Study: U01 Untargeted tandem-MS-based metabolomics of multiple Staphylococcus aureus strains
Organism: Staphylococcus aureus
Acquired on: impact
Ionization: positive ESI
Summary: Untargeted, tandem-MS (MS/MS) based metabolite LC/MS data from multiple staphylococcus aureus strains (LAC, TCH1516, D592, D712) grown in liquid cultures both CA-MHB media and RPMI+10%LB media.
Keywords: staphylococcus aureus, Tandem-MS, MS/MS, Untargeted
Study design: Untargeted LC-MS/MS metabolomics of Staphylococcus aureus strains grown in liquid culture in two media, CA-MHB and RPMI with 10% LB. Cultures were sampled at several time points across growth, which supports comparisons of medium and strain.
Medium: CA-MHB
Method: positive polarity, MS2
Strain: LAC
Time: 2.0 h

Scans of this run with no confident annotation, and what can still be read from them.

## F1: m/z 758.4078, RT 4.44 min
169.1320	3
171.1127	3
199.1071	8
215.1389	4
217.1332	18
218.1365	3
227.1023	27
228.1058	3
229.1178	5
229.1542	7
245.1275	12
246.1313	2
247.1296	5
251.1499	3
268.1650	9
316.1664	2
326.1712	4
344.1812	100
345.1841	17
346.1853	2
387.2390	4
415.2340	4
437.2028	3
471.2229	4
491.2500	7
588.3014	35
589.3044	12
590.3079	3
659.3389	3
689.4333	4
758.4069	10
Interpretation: Ion C37H56N7O10+, likely [M+H]+ of C37H55N7O10; structure open. Class: Carboxylic acids and derivatives.
Chance of each structure for C37H55N7O10 [M+H]+: CC(NC(=O)C(N)C(C)C)C(=O)N1CCCC1C(=O)NC(Cc1ccccc1)C(=O)N1CCCC1C(=O)NC(CCC(=O)O)C(=O)NC(C(=O)O)C(C)C (in silico), p=0.22; something else, p=0.78

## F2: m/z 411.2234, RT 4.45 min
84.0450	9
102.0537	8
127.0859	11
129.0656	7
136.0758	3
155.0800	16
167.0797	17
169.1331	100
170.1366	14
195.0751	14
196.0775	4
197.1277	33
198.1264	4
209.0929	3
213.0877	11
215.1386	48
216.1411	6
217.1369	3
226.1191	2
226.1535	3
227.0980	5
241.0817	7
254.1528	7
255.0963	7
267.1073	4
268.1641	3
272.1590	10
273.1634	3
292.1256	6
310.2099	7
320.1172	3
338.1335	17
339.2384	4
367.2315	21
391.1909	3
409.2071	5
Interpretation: Mass differences fit CO2 to 367.2315. Low-mass fragments fit 102.0537 C4H8NO2+, 84.0450 C4H6NO+. Candidate ion formulas, none certain: C19H31N4O6+ 0.09.

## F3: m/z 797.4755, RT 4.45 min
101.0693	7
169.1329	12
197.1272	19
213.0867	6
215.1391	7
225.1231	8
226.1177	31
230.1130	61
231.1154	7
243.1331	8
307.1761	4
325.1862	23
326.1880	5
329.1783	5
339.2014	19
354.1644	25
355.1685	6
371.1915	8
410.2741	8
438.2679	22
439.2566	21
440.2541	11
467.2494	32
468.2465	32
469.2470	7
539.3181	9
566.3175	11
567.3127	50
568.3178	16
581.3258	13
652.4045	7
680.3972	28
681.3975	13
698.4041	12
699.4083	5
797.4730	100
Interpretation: Best ion formula, uncertain: C37H65N8O11+.

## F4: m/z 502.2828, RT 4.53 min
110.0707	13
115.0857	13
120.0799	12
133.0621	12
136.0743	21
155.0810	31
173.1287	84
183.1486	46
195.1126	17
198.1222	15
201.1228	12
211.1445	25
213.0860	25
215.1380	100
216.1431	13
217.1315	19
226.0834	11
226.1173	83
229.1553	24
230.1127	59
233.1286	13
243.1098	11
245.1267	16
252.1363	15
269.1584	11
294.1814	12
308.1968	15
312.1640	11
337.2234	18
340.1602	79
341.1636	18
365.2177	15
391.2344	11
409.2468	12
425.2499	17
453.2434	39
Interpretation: Low-mass fragments fit 120.0799 C8H10N+, 115.0857 C5H11N2O+.

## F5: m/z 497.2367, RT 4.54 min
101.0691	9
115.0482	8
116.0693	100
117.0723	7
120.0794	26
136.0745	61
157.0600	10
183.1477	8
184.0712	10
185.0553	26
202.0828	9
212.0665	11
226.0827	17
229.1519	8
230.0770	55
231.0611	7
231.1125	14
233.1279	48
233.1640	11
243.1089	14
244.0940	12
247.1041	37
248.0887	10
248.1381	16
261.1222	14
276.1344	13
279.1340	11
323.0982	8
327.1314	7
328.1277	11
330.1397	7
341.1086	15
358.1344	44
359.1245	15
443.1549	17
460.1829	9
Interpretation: Low-mass fragments fit 116.0693 C5H10NO2+, 115.0482 C4H7N2O2+, 101.0691 C4H9N2O+.

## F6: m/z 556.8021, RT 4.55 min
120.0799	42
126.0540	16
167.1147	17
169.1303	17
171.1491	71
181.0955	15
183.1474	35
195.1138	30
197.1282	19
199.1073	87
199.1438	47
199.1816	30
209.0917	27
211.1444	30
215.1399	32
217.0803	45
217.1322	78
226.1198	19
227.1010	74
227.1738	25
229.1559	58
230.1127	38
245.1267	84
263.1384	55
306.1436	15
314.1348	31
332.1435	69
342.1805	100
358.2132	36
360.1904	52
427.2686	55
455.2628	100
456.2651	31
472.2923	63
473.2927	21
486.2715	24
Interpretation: Low-mass fragments fit 120.0799 C8H10N+.

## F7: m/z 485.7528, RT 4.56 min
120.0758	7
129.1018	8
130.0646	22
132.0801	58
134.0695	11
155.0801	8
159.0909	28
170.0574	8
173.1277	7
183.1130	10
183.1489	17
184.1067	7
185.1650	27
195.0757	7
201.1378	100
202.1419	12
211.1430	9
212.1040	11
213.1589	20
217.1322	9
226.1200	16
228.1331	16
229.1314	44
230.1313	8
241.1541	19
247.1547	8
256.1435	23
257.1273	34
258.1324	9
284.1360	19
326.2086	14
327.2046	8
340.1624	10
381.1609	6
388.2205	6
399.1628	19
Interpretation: Low-mass fragments fit 132.0801 C9H10N+, 130.0646 C9H8N+.

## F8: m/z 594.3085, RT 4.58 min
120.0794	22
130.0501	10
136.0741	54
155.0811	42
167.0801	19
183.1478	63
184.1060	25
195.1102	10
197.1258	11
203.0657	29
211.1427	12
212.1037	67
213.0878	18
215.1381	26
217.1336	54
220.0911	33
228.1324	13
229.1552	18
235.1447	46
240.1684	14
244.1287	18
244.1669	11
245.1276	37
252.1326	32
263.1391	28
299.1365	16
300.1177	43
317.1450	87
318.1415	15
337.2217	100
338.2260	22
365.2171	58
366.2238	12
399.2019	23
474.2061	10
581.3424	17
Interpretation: Not annotated.

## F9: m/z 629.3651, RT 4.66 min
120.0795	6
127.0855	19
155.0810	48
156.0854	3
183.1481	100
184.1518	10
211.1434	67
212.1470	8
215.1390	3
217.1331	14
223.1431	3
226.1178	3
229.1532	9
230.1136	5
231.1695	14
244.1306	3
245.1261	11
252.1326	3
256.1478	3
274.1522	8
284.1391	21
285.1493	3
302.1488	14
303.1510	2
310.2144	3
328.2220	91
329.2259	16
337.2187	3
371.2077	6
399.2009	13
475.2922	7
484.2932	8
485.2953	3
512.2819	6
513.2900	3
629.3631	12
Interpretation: [M+H]+ of C32H48N6O7; a weak lead is CCC(C)C(NC(=O)C1CCCN1C(=O)C(Cc1ccccc1)NC(=O)C1CCCN1C(=O)CN)C(=O)NC(C(=O)O)C(C)C or something close to it.
Chance of each structure for C32H48N6O7 [M+H]+: CCC(C)C(NC(=O)C1CCCN1C(=O)C(Cc1ccccc1)NC(=O)C1CCCN1C(=O)CN)C(=O)NC(C(=O)O)C(C)C, p=0.42; CC(C)CC(NC(=O)C1CCCN1C(=O)C(Cc1ccccc1)NC(=O)C1CCCN1C(=O)CN)C(=O)NC(C(=O)O)C(C)C (in silico), p=0.07; something else, p=0.51

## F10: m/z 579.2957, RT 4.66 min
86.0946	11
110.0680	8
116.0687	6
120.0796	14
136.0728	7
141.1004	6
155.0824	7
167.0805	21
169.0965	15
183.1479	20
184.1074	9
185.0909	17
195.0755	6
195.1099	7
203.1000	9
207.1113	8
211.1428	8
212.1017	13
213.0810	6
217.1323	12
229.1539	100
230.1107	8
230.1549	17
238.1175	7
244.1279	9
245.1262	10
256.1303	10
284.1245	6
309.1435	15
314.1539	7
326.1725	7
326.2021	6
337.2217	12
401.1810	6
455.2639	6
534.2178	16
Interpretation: Best ion formula, uncertain: C30H39N6O6+. The call may need more than this one scan.

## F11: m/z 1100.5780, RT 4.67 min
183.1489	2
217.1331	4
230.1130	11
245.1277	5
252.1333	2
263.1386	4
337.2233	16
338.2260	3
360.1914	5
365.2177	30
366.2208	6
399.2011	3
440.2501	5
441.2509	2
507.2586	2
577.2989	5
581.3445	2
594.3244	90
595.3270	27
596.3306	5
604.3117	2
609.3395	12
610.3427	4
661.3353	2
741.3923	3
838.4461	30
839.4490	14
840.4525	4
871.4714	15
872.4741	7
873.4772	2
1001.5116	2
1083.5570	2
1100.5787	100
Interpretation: Composition C55H78N11O13+; not identified further.

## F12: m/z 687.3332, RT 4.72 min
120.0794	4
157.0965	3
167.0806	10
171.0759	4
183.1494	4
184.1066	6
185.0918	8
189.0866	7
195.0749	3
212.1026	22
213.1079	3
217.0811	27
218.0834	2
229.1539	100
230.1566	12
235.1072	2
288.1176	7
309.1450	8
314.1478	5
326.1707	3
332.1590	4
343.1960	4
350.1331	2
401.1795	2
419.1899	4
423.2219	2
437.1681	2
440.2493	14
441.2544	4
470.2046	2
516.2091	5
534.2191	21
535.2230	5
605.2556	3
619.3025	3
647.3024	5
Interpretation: Unknown.

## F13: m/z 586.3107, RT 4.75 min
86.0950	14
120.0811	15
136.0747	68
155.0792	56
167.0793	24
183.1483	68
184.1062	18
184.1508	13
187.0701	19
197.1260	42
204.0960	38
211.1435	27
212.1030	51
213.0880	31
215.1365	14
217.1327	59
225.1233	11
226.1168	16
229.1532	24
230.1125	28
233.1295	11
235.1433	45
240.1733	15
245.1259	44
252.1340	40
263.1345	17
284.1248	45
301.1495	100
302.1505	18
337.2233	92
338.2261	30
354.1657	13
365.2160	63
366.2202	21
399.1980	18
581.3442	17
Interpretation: Best ion formula, uncertain: C26H44N5O10+. The call may need more than this one scan.

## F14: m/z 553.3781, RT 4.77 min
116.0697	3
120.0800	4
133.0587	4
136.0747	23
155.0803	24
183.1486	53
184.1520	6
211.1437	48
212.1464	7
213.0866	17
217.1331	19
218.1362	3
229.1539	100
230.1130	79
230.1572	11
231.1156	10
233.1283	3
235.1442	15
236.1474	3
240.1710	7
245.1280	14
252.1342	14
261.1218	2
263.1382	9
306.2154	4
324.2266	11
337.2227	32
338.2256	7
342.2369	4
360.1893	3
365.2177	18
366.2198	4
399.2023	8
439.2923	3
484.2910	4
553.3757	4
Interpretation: Ion C28H50N5O6+, likely [M+H]+ of C28H49N5O6; structure open. What was isolated is the M+1 isotope of that ion.

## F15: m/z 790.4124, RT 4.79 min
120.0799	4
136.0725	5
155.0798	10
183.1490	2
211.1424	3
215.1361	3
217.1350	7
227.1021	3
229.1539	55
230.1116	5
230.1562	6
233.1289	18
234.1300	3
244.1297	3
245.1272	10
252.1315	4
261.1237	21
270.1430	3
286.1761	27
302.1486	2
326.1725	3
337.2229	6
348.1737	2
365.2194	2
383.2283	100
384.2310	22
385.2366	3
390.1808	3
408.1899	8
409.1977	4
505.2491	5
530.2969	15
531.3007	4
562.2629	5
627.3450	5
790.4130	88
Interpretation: [M+H]+ of C41H55N7O9; probably CCC(C)C(NC(=O)C1CCCN1C(=O)CNC(=O)C1CCCN1C(=O)C(Cc1ccccc1)NC(=O)C1CCCN1C(=O)C(N)Cc1ccc(O)cc1)C(=O)O or a near isomer.
Chance of each structure for C41H55N7O9 [M+H]+: CCC(C)C(NC(=O)C1CCCN1C(=O)CNC(=O)C1CCCN1C(=O)C(Cc1ccccc1)NC(=O)C1CCCN1C(=O)C(N)Cc1ccc(O)cc1)C(=O)O, p=0.71; something else, p=0.29

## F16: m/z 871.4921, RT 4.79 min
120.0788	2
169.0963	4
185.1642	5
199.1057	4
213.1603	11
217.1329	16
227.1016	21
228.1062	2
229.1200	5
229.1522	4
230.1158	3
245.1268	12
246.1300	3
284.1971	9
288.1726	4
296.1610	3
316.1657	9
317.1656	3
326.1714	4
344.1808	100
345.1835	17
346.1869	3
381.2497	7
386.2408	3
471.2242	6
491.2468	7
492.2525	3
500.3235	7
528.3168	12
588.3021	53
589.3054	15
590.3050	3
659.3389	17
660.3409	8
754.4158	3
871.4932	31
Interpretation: Ion C43H67N8O11+, likely [M+H]+ of C43H66N8O11; structure open.
